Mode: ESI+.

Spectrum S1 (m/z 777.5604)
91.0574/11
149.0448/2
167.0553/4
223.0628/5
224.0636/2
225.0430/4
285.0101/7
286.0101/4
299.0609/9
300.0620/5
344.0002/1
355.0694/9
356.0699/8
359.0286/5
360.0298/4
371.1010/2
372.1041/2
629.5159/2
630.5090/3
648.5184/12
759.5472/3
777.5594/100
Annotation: Reads as siloxane background ion. It comes off at 756 s.

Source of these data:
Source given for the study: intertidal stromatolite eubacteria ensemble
MS platform: Q Exactive
Study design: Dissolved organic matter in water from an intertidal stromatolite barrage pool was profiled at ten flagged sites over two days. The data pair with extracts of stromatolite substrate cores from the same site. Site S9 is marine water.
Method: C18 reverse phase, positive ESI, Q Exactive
Site: S6
Material: pool water (dissolved organic matter)
Setting: stromatolite barrage pool
Data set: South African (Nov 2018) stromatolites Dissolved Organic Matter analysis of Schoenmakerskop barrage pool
